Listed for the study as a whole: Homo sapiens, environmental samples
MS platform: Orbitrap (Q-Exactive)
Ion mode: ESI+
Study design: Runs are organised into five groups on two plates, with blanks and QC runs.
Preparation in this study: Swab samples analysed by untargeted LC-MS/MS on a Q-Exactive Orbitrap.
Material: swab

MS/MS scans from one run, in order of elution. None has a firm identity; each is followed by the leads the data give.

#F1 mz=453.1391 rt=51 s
123.0443 (50) <C7H7O2+>
124.0480 (5)
139.0390 (100) <C7H7O3+>
140.0424 (9)
147.0443 (11) <C9H7O2+>
151.0408 (4)
165.0570 (20)
207.0649 (6) <C11H11O4+>
291.0858 (28) <C15H15O6+ (loss of C6H10O5)>
292.0902 (7)
-> [M+H]+ of C21H24O11; a weak lead is Catechin 7-O-glucopyranoside, OCC1OC(Oc2cc(O)c3c(c2)OC(c2ccc(O)c(O)c2)C(O)C3)C(O)C(O)C1O or something close to it. Likely class: Flavonoids.
Candidates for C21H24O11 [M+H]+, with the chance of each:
Catechin 7-O-glucopyranoside, OCC1OC(Oc2cc(O)c3c(c2)OC(c2ccc(O)c(O)c2)C(O)C3)C(O)C(O)C1O, p=50%
Catechin-5-O-glucoside, OCC1OC(Oc2cc(O)cc3c2CC(O)C(c2ccc(O)c(O)c2)O3)C(O)C(O)C1O, p=17%
Catechin 4'-O-glucopyranoside, OCC1OC(Oc2ccc(C3Oc4cc(O)cc(O)c4CC3O)cc2O)C(O)C(O)C1O, p=7%
Catechin 3'-glucoside, OCC1OC(Oc2cc(C3Oc4cc(O)cc(O)c4CC3O)ccc2O)C(O)C(O)C1O, p=5%
other, p=21%

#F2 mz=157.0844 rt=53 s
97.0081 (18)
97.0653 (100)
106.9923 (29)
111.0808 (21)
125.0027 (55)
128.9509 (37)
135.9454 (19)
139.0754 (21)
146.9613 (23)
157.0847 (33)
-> Low-mass fragments fit 111.0808 C7H11O+, 97.0653 C6H9O+. No confident formula. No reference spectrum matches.

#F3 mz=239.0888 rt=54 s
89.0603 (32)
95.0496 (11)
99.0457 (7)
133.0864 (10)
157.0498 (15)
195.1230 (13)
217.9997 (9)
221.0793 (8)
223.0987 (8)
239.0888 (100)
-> Best ion formula, uncertain: C10H16NaO5+.

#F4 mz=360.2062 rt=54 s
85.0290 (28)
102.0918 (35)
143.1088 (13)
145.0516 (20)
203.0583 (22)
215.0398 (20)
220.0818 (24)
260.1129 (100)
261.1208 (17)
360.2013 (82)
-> Low-mass fragments fit 102.0918 C5H12NO+, 85.0290 C4H5O2+. No confident formula. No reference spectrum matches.

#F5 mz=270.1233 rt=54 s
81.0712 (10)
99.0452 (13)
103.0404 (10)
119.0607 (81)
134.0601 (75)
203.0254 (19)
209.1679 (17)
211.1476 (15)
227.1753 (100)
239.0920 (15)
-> Low-mass fragments fit 119.0607 C7H7N2+. No confident formula. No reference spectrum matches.

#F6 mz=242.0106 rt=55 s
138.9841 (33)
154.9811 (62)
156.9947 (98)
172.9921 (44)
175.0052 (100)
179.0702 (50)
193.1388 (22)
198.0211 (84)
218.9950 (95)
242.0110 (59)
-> Reads as iron adduct ion (FeC8H12NO4+).

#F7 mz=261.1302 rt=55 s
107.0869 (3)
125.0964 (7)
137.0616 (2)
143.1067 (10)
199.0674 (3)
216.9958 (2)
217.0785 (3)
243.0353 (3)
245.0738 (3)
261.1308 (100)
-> Composition C10H22NaO6+; not identified further. This ion alone may not settle the call.

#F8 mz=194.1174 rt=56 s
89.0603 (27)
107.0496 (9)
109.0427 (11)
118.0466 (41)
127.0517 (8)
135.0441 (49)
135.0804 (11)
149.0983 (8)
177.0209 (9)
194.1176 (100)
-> Composition C11H16NO2+; not identified further.

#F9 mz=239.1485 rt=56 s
89.0603 (100) <C4H9O2+ (loss of C6H14O4)>
90.0635 (4)
95.0498 (4)
99.0445 (4)
133.0860 (42) <C6H13O3+ (loss of C4H10O3)>
151.0963 (4) <C6H15O4+ (loss of C4H8O2)>
177.1129 (5) <C8H17O4+ (loss of C2H6O2)>
195.1229 (6) <C8H19O5+ (loss of C2H4O)>
223.0939 (7)
239.1490 (10) <C10H23O6+ precursor>
-> [M+H]+ of C10H22O6; best candidate, uncertain: pentaethylene glycol, OCCOCCOCCOCCOCCO.
Candidates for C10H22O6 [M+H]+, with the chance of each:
pentaethylene glycol, OCCOCCOCCOCCOCCO, p=52%
other, p=48%

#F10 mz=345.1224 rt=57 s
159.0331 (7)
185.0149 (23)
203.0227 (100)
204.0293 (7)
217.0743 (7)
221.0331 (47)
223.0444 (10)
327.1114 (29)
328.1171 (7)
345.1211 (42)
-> Precursor loses H2O to 327.1114. No confident formula. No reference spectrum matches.

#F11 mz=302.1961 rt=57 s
81.0705 (6) <C6H9+>
84.0814 (4)
102.0918 (100) <C5H12NO+>
103.0950 (6)
123.1170 (27) <C9H15+ (loss of C6H13NO5)>
124.1204 (4)
128.1071 (4)
137.0598 (5) <C8H9O2+ (loss of C7H19NO3)>
151.0390 (4)
302.1960 (72) <C15H28NO5+ precursor>
-> [M+H]+ of C15H27NO5; best candidate, uncertain: CC1(C)CC(OC(=O)CCC(=O)O)CC(C)(C)N1CCO.
Candidates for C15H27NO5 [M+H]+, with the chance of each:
CC1(C)CC(OC(=O)CCC(=O)O)CC(C)(C)N1CCO, p=66%
CC1(C)CC(O)CC(C)(C)N1CCOC(=O)CCC(=O)O, p=5%
CCON1C(C)(C)CC(OC(=O)CCC(=O)O)CC1(C)C, p=4%
CC(O)N1C(C)(C)CC(OC(=O)CCC(=O)O)CC1(C)C, p=3%
other, p=22%

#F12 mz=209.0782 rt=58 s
95.0496 (17) <C6H7O+ (loss of C3H7NaO3)>
109.0652 (17) <C7H9O+ (loss of C2H5NaO3)>
118.0466 (49)
149.0599 (44) <C9H9O2+ (loss of H5NaO2)>
151.0755 (19) <C9H11O2+ (loss of H3NaO2)>
167.0703 (91) <C9H11O3+ (loss of H3NaO)>
181.0863 (17)
187.0282 (33)
205.0410 (22)
209.0786 (100) <C9H14NaO4+ precursor>
-> Likely formula C9H14O4 ([M+Na]+, ion C9H14NaO4+). This scan alone may not settle the call.

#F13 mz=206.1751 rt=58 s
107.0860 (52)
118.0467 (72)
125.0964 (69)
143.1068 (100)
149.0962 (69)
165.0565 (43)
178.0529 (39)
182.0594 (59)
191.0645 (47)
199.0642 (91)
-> Likely formula C10H20O3 ([M+NH4]+, ion C10H24NO3+). Much of the strong signal is not assigned to this ion.

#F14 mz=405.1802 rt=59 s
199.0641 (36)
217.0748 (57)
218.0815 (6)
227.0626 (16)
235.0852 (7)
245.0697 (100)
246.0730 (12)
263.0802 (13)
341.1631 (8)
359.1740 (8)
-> Candidate ion formulas, none certain: C16H29N4O6S+, score 0.14. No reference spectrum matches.

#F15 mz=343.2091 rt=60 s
125.0964 (9)
143.1068 (8) <C8H15O2+>
181.0495 (12)
183.0992 (100) <C8H16NaO3+ (loss of C8H16O3)>
184.1029 (10)
203.0257 (28)
215.0364 (9)
217.0747 (8)
221.0327 (15)
327.1158 (13)
-> Best ion formula, uncertain: C16H32NaO6+.

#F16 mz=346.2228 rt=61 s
102.0918 (100) <C5H12NO+>
123.1170 (18) <C9H15+>
125.0962 (9)
144.0676 (9)
145.0515 (7)
151.0754 (58) <C9H11O2+ (loss of C8H21NO4)>
189.0870 (10)
217.0816 (8)
223.0443 (28)
346.2225 (57) <C17H32NO6+ precursor>
-> Likely formula C17H31NO6 ([M+H]+, ion C17H32NO6+). This scan alone may not settle the call.
Candidates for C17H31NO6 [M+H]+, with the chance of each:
CC1(C)CC(O)CC(C)(C)N1CCOC(=O)CCC(=O)OCCO (in silico), p=15%
COC(=O)CC(OCCN1C(C)(C)CC(O)CC1(C)C)C(=O)OC, p=4%
other, p=81%

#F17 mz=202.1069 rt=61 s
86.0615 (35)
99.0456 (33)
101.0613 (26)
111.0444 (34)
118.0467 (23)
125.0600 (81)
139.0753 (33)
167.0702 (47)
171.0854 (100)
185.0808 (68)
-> Likely formula C9H12O4 ([M+NH4]+, ion C9H16NO4+).

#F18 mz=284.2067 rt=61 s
89.0603 (60) <C4H9O2+ (loss of C8H21NO4)>
133.0860 (54) <C6H13O3+ (loss of C6H17NO3)>
134.0894 (4)
151.0964 (5) <C6H15O4+ (loss of C6H15NO2)>
177.1122 (10)
195.1225 (4)
206.0697 (6)
217.0746 (4)
239.1488 (100) <C10H23O6+ (loss of C2H7N)>
240.1524 (14)
-> [M+NH4]+ of C12H26O6; best candidate, uncertain: 3,6,9,12,15-Pentaoxaheptadecan-1-ol, CCOCCOCCOCCOCCOCCO. Likely class: Organooxygen compounds.
Candidates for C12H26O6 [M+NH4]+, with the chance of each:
3,6,9,12,15-Pentaoxaheptadecan-1-ol, CCOCCOCCOCCOCCOCCO, p=54%
other, p=46%

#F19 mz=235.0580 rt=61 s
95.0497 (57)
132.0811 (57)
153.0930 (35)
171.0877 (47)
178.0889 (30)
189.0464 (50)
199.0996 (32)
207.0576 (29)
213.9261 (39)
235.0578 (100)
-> Low-mass fragments fit 171.0877 C6H11N4O2+, 95.0497 C6H7O+. No confident formula. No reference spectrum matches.

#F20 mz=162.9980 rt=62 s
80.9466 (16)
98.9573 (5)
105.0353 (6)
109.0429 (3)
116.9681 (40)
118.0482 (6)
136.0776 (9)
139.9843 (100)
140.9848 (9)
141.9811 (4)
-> Likely inorganic or metal-containing ion.

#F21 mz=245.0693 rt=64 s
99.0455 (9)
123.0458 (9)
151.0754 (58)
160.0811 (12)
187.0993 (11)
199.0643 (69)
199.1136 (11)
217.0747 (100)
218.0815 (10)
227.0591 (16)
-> Likely metal adduct ion. This scan alone may not settle the call.

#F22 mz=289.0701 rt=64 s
114.0917 (7)
123.0444 (24) <C7H7O2+ (loss of C8H6O4)>
135.0443 (18) <C8H7O2+ (loss of C7H6O4)>
139.0390 (40) <C7H7O3+ (loss of C8H6O3)>
151.0411 (7)
163.0394 (9) <C9H7O3+ (loss of C6H6O3)>
245.0445 (100) <C13H9O5+ (loss of C2H4O)>
246.0479 (17)
271.0592 (7)
289.0699 (20) <C15H13O6+ precursor>
-> Best ion formula, uncertain: C15H13O6+. This scan alone may not settle the call.

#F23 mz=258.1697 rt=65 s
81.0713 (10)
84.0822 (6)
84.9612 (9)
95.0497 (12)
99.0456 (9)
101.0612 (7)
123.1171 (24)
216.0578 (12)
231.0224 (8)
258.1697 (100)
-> Best ion formula, uncertain: C13H24NO4+.

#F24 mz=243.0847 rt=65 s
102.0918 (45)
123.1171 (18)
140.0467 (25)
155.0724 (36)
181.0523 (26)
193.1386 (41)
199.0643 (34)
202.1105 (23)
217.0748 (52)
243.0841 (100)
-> Best ion formula, uncertain: C9H16NaO6+. This ion alone may not settle the call. Much of the strong signal is not assigned to this ion.

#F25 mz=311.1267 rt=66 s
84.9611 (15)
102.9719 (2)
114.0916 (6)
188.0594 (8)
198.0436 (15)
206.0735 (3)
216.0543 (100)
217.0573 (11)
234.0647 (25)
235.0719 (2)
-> Low-mass fragments fit 114.0916 C6H12NO+. Candidate ion formulas, none certain: C14H20ClN4O2+, score 0.14. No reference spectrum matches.

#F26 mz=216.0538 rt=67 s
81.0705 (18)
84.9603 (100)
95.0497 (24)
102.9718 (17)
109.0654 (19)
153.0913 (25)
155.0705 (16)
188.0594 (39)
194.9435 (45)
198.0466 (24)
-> Precursor loses CO to 188.0594. Low-mass fragments fit 155.0705 C8H11O3+, 109.0654 C7H9O+, 95.0497 C6H7O+, 81.0705 C6H9+. No confident formula. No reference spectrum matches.

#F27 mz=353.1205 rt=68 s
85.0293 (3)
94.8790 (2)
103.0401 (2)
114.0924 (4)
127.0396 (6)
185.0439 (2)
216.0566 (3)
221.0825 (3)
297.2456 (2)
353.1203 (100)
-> Best ion formula, uncertain: C15H22NaO8+. This scan alone may not settle the call.

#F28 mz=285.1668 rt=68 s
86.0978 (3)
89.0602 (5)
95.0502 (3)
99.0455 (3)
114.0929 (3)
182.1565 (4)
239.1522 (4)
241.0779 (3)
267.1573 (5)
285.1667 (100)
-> Precursor loses H2O to 267.1573. Low-mass fragments fit 89.0602 C4H9O2+. No confident formula. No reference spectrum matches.

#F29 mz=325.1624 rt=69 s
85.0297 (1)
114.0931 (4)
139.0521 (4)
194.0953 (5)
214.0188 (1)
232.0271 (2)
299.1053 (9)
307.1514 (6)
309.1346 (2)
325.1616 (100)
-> Best ion formula, uncertain: C15H26NaO6+. This scan alone may not settle the call.

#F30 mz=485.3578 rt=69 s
84.0822 (9)
102.0918 (87) <C5H12NO+>
123.1182 (4)
128.1086 (4)
184.1697 (48) <C11H22NO+>
185.1755 (7)
202.1107 (10) <C12H14N2O+•>
302.2015 (12)
385.2782 (10)
485.3584 (100) <C26H49N2O6+ precursor>
-> Likely formula C26H48N2O6 ([M+H]+, ion C26H49N2O6+). This scan alone may not settle the call.
Candidates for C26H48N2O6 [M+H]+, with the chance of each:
CC1(C)CC(OC(=O)CCC(=O)OC2CC(C)(C)N(CCO)C(C)(C)C2)CC(C)(C)N1CCO, p=18%
CC(O)N1C(C)(C)CC(OC(=O)CCC(=O)OC2CC(C)(C)N(C(C)O)C(C)(C)C2)CC1(C)C, p=4%
other, p=78%

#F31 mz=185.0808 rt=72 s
81.0705 (43) <C6H9+ (loss of C3H4O4)>
85.0653 (53) <C5H9O+ (loss of C4H4O3)>
95.0860 (44) <C7H11+ (loss of C2H2O4)>
109.0652 (82) <C7H9O+ (loss of C2H4O3)>
111.0807 (44) <C7H11O+ (loss of C2H2O3)>
123.0807 (65)
125.0599 (83) <C7H9O2+ (loss of C2H4O2)>
128.1072 (100)
151.0754 (57)
167.1069 (45)
-> Likely formula C9H12O4 ([M+H]+, ion C9H13O4+).

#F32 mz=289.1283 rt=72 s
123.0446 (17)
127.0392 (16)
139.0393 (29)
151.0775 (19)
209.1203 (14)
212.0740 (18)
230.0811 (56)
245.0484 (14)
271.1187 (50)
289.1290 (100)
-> Precursor loses H2O to 271.1187. Low-mass fragments fit 139.0393 C7H7O3+, 127.0392 C6H7O3+, 123.0446 C7H7O2+. Candidate ion formulas, none certain: C14H17N4O3+, score 0.09. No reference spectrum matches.

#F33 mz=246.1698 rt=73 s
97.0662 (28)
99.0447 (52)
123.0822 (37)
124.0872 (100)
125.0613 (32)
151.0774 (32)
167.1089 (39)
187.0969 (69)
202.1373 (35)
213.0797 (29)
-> Best ion formula, uncertain: C12H24NO4+.

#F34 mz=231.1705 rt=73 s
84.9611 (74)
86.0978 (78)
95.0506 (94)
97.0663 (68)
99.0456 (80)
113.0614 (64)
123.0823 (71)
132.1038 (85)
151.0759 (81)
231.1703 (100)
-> Composition C11H23N2O3+; not identified further. This scan alone may not settle the call. Much of the strong signal is not assigned to this ion.
